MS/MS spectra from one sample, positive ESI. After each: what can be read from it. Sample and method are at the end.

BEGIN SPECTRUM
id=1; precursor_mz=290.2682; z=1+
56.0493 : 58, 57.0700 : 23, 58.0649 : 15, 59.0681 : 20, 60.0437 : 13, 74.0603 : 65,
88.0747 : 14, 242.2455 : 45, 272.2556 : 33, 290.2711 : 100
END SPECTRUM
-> Fragments with one fitting formula: 88.0747 C4H10NO+, 74.0603 C3H8NO+, 60.0437 C2H6NO+, 58.0649 C3H8N+, 57.0700 C4H9+, 56.0493 C3H6N+. No formula scored well. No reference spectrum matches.

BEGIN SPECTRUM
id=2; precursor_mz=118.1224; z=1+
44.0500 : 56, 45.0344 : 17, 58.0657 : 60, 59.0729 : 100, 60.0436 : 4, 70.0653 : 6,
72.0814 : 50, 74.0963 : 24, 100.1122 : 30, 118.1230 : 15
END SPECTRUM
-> Likely N,N-Diethylethanolamine, CCN(CC)CCO (C6H15NO, [M+H]+). Class: Organonitrogen compounds. Confidence 0.80.
Chance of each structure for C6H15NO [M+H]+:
  N,N-Diethylethanolamine, CCN(CC)CCO 80%
  something else 20%
Peaks:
  118.1230: C6H16NO+ precursor
  100.1122: C6H14N+
  74.0963: C4H12N+
  72.0814: C4H10N+
  70.0653: C4H8N+
  60.0436: C2H6NO+
  58.0657: C3H8N+
  45.0344: C2H5O+
  44.0500: C2H6N+

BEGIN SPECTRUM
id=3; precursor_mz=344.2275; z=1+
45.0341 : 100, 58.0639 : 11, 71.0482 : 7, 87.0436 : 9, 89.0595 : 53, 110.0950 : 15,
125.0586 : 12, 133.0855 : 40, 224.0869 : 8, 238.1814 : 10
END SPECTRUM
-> Likely heptaethylene glycol, OCCOCCOCCOCCOCCOCCOCCO (C14H30O8, [M+NH4]+). Class: Organooxygen compounds. Confidence 0.85.
Chance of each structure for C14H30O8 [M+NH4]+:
  heptaethylene glycol, OCCOCCOCCOCCOCCOCCOCCO 85%
  something else 15%
Peaks:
  133.0855: C6H13O3+ (piece *CCOCCOCCO)
  125.0586: C7H9O2+
  89.0595: C4H9O2+ (piece *CCOCCO)
  87.0436: C4H7O2+
  71.0482: C4H7O+
  45.0341: C2H5O+

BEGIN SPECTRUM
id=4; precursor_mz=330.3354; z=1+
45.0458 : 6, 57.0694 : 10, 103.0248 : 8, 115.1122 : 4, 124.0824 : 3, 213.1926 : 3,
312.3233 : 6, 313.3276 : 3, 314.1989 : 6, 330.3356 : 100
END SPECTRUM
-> Ion formula C20H44NO2+; adduct and structure open.

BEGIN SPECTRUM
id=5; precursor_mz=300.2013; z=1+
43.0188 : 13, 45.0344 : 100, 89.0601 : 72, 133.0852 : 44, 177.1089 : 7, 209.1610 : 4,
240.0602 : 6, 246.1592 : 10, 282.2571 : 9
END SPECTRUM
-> Likely Hexaethylene glycol, OCCOCCOCCOCCOCCOCCO (C12H26O7, [M+NH4]+). Confidence 0.89.
Chance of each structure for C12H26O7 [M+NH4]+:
  Hexaethylene glycol, OCCOCCOCCOCCOCCOCCO 89%
  something else 11%
Peaks:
  133.0852: C6H13O3+ (piece *CCOCCOCCO)
  89.0601: C4H9O2+ (piece *CCOCCO)
  45.0344: C2H5O+
  43.0188: C2H3O+

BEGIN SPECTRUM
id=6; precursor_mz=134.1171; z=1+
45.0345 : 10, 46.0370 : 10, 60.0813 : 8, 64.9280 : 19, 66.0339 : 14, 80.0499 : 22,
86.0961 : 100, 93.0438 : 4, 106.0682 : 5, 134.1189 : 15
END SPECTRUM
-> Ion formula probably C6H16NO2+. This spectrum alone may not be enough to confirm it. Confidence 0.84.
Peaks:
  134.1189: C6H16NO2+ precursor
  86.0961: C5H12N+
  60.0813: C3H10N+
  45.0345: C2H5O+

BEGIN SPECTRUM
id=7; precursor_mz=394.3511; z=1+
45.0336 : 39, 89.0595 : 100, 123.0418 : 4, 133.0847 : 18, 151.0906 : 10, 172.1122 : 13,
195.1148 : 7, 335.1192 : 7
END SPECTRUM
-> Fragments with one fitting formula: 172.1122 C12H14N+, 89.0595 C4H9O2+, 45.0336 C2H5O+. No formula scored well. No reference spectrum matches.

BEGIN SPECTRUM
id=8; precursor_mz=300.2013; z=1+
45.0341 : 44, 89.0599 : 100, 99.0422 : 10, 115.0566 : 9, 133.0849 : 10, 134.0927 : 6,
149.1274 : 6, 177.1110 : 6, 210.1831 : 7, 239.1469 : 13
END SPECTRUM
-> Likely Hexaethylene glycol, OCCOCCOCCOCCOCCOCCO (C12H26O7, [M+NH4]+). Confidence 0.87.
Chance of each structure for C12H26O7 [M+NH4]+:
  Hexaethylene glycol, OCCOCCOCCOCCOCCOCCO 87%
  something else 13%
Peaks:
  239.1469: C10H23O6+ (piece *OCCOCCOCCOCCOCCO)
  133.0849: C6H13O3+ (piece *CCOCCOCCO)
  89.0599: C4H9O2+ (piece *CCOCCO)
  45.0341: C2H5O+

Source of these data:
Organism: Homo sapiens
MS platform: 6545 Q-TOF LC/MS
Data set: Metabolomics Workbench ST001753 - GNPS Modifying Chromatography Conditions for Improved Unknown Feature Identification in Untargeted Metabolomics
